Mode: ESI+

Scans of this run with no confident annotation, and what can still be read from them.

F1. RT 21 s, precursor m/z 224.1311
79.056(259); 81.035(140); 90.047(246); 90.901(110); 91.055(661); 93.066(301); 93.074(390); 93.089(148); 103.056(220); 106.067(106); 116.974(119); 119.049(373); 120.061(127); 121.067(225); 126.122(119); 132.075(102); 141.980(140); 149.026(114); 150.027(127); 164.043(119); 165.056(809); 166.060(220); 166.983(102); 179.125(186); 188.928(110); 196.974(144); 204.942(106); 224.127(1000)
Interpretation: Tentative composition C12H18NO3+.

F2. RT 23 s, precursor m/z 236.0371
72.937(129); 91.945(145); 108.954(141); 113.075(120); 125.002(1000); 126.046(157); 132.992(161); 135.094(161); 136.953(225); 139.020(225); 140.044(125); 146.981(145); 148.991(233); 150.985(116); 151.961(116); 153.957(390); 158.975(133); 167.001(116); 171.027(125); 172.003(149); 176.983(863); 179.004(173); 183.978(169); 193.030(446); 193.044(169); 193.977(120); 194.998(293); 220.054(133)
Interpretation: Mass differences fit HNCO to 193.030. By mass alone: 140.044 C5H6N3O2+.

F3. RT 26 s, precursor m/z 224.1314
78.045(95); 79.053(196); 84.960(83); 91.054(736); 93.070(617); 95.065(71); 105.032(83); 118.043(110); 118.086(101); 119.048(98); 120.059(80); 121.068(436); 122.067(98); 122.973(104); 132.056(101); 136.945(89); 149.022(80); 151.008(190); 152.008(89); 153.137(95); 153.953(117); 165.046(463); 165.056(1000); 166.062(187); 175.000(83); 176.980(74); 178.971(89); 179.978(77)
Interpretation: Tentative composition C12H18NO3+.
Assigned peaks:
  165.056 C9H9O3+ (C3H9N lost)
  119.048 C8H7O+
  118.086 C5H12NO2+
  105.032 C7H5O+
  93.070 C7H9+
  91.054 C7H7+
  79.053 C6H7+

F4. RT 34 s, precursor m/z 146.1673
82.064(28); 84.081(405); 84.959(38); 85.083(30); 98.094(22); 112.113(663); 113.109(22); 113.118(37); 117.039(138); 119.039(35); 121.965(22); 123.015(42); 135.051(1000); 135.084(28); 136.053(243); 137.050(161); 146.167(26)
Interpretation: Ion C7H20N3+, likely [M+H]+ of C7H19N3; structure open. Some main peaks are unassigned, so the spectrum may be mixed.

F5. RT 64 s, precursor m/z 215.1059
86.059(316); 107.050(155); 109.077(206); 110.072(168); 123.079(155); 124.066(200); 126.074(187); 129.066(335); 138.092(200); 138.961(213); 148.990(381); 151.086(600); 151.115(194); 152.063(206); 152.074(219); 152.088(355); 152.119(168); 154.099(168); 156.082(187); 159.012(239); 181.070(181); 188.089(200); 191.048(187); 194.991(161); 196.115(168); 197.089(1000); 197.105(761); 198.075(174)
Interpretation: Tentative composition C9H15N2O4+. This scan alone may not settle the call. Some main peaks are unassigned, so the spectrum may be mixed.

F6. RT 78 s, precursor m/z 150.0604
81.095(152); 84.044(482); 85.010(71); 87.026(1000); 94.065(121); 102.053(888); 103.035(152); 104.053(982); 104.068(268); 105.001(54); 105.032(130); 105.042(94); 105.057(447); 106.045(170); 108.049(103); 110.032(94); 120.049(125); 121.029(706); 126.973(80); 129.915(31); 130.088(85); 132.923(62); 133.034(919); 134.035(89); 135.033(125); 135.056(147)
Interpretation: Ion C5H12NO2S+, likely [M+H]+ of C5H11NO2S; structure open. This scan alone may not settle the call.
Assigned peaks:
  133.034 C5H9O2S+ (NH3 lost)
  120.049 C4H10NOS+ (CH2O lost)
  108.049 C3H10NOS+ (C2H2O lost)
  105.001 C3H5O2S+ (C2H7N lost)
  104.053 C4H10NS+ (CH2O2 lost)
  87.026 C4H7S+ (CH5NO2 lost)
  85.010 C4H5S+ (CH7NO2 lost)
  84.044 C4H6NO+ (CH6OS lost)
Possible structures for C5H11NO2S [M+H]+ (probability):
  Methionine, CSCCC(N)C(=O)O, p=0.32
  something else, p=0.68

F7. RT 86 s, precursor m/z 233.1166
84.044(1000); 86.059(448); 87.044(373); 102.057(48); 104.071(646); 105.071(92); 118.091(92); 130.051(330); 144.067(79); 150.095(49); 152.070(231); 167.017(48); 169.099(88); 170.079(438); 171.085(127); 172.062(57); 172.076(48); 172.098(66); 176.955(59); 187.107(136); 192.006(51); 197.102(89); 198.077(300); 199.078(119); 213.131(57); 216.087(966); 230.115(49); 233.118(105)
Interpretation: Tentatively gamma-Glutamyl-GABA, NC(CCC(=O)NCCCC(=O)O)C(=O)O (C9H16N2O5, [M+H]+). Class: Carboxylic acids and derivatives.
Assigned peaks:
  216.087 C9H14NO5+ (NH3 lost)
  198.077 C9H12NO4+ (H2O + NH3 lost)
  187.107 C8H15N2O3+ (CH2O2 lost)
  172.098 C8H14NO3+ (CH3NO2 lost)
  172.062 C7H10NO4+ (C2H7NO lost)
  170.079 C8H12NO3+ (CH5NO2 lost)
  169.099 C8H13N2O2+ (CH2O2 + H2O lost)
  152.070 C8H10NO2+ (CH7NO3 lost)
  144.067 C6H10NO3+ (C3H7NO2 lost)
  130.051 C5H8NO3+
  104.071 C4H10NO2+
  102.057 C4H8NO2+
  87.044 C4H7O2+
  86.059 C4H8NO+
  84.044 C4H6NO+
Possible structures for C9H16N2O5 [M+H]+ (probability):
  gamma-Glutamyl-GABA, NC(CCC(=O)NCCCC(=O)O)C(=O)O, p=0.63
  something else, p=0.37

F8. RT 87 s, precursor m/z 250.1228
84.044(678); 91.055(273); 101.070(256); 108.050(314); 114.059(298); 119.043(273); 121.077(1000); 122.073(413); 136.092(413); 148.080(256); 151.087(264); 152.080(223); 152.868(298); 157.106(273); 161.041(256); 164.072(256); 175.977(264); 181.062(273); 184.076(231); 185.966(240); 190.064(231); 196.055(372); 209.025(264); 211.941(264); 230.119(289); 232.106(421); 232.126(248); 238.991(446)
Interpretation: Mass differences fit C5H7NO3 to 121.077. By mass alone: 101.070 C4H9N2O+.

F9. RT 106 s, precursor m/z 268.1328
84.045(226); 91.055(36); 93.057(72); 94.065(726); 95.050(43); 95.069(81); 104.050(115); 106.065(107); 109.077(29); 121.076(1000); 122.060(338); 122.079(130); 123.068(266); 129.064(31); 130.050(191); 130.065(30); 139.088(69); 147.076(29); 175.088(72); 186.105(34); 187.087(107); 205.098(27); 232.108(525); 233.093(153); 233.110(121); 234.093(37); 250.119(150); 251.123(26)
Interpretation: Tentative composition C12H18N3O4+. Another ion of the same compound would help confirm this.
Assigned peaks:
  250.119 C12H16N3O3+ (H2O lost)
  233.093 C12H13N2O3+ (H2O + NH3 lost)
  232.108 C12H14N3O2+ (2 H2O lost)
  187.087 C11H11N2O+ (CH7NO3 lost)
  175.088 C10H11N2O+ (C2H7NO3 lost)
  139.088 C7H11N2O+
  130.050 C5H8NO3+
  122.060 C7H8NO+
  121.076 C7H9N2+
  106.065 C7H8N+
  104.050 C7H6N+
  95.050 C6H7O+
  94.065 C6H8N+
  84.045 C4H6NO+

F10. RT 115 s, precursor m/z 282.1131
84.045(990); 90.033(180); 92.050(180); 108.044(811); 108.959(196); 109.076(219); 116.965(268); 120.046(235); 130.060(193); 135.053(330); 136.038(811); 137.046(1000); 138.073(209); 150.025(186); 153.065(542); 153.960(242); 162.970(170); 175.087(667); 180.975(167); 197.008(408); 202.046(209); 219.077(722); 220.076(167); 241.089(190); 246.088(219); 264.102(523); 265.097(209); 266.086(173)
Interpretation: Mass differences fit H2O to 264.102, 2 H2O to 246.088.

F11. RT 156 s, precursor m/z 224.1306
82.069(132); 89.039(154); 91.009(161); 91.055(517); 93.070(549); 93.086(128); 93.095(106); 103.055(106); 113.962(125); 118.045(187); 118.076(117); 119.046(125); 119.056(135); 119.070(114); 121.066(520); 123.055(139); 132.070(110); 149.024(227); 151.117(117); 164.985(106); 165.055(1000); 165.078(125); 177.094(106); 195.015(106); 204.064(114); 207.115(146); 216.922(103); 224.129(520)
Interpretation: Tentative composition C12H18NO3+.
Assigned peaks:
  224.129 C12H18NO3+ precursor
  165.055 C9H9O3+ (C3H9N lost)
  121.066 C8H9O+
  119.070 C5H11O3+
  103.055 C8H7+
  93.070 C7H9+
  91.055 C7H7+
  89.039 C7H5+

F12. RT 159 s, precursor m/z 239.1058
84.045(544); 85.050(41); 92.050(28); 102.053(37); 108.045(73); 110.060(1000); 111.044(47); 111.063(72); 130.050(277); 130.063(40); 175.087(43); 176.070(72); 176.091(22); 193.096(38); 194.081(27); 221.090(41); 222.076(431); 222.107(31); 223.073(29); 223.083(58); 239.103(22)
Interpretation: Ion C11H15N2O4+, likely [M+H]+ of C11H14N2O4; structure open. Class: Carboxylic acids and derivatives. This scan alone may not settle the call.
Assigned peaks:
  239.103 C11H15N2O4+ precursor
  222.076 C11H12NO4+ (NH3 lost)
  221.090 C11H13N2O3+ (H2O lost)
  176.070 C10H10NO2+ (CH5NO2 lost)
  175.087 C10H11N2O+ (CH2O2 + H2O lost)
  130.050 C5H8NO3+
  111.044 C6H7O2+
  110.060 C6H8NO+
  108.045 C6H6NO+
  84.045 C4H6NO+
Possible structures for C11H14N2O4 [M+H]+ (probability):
  gamma-Glutaminyl-4-hydroxybenzene, NC(CCC(=O)Nc1ccc(O)cc1)C(=O)O, p=0.34
  2-amino-5-(2-hydroxyanilino)-5-oxopentanoic acid, NC(CCC(=O)Nc1ccccc1O)C(=O)O, p=0.06
  something else, p=0.60

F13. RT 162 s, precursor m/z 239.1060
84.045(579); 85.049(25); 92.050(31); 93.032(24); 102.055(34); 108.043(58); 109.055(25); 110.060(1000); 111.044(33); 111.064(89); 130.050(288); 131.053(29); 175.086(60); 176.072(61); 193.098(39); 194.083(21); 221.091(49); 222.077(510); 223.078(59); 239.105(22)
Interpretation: Tentative composition C11H15N2O4+. This scan alone may not settle the call.
Assigned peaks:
  239.105 C11H15N2O4+ precursor
  222.077 C11H12NO4+ (NH3 lost)
  221.091 C11H13N2O3+ (H2O lost)
  176.072 C10H10NO2+ (CH5NO2 lost)
  175.086 C10H11N2O+ (CH2O2 + H2O lost)
  130.050 C5H8NO3+
  110.060 C6H8NO+
  108.043 C6H6NO+
  84.045 C4H6NO+
Possible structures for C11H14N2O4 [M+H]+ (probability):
  gamma-Glutaminyl-4-hydroxybenzene, NC(CCC(=O)Nc1ccc(O)cc1)C(=O)O, p=0.26
  2-amino-5-(2-hydroxyanilino)-5-oxopentanoic acid, NC(CCC(=O)Nc1ccccc1O)C(=O)O, p=0.04
  something else, p=0.70

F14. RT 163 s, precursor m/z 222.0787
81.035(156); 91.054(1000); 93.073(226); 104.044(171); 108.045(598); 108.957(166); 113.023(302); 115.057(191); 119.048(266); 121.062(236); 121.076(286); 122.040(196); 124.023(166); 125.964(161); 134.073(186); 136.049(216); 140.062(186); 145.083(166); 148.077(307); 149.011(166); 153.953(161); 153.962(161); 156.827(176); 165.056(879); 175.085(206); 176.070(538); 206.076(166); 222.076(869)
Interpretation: Ion C11H12NO4+, likely [M+H]+ of C11H11NO4; structure open.

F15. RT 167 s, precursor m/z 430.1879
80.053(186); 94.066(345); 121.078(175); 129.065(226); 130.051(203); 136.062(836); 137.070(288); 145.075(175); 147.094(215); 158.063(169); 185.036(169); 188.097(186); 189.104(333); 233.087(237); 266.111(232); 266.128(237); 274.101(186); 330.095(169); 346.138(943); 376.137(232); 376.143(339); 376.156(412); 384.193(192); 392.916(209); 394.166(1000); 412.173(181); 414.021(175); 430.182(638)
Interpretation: Mass differences fit H2O to 412.173, 2 H2O to 394.166, 3 H2O to 376.156.

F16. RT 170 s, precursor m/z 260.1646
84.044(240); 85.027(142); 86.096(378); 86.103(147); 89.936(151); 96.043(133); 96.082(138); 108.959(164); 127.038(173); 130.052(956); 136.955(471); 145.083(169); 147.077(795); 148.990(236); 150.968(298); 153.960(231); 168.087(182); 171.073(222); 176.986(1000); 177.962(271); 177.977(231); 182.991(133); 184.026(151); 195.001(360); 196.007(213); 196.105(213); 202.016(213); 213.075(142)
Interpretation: Tentative composition C11H22N3O4+. This scan alone may not settle the call. Some main peaks are unassigned, so the spectrum may be mixed.

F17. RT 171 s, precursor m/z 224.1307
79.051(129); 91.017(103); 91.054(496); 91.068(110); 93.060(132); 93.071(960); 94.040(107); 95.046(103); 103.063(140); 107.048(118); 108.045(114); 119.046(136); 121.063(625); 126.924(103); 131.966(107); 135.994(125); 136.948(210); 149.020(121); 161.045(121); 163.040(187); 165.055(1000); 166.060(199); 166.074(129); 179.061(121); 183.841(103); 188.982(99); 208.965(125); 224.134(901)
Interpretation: Tentative composition C12H18NO3+.
Assigned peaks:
  165.055 C9H9O3+ (C3H9N lost)
  121.063 C8H9O+
  108.045 C6H6NO+
  107.048 C7H7O+
  93.071 C7H9+
  91.054 C7H7+

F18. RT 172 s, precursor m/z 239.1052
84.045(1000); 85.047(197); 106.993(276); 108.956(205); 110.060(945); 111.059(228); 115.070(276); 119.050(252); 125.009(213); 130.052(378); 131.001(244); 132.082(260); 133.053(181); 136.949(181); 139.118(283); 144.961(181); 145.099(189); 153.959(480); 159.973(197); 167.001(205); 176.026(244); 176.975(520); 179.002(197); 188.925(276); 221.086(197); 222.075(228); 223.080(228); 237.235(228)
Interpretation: Tentative composition C11H15N2O4+. Some main peaks are unassigned, so the spectrum may be mixed.

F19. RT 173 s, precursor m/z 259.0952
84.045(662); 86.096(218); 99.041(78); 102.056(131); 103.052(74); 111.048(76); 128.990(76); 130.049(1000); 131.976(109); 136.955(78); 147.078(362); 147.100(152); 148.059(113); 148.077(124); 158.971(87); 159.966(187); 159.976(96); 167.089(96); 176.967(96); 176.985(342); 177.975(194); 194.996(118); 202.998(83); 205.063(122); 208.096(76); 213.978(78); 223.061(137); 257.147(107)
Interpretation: Tentative composition C10H15N2O6+. Class: Carboxylic acids and derivatives.
Assigned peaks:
  205.063 C10H9N2O3+ (3 H2O lost)
  148.077 C9H10NO+
  148.059 C5H10NO4+
  147.100 C7H15O3+
  147.078 C5H11N2O3+
  130.049 C5H8NO3+
  103.052 C3H7N2O2+
  102.056 C4H8NO2+
  86.096 C5H12N+
  84.045 C4H6NO+
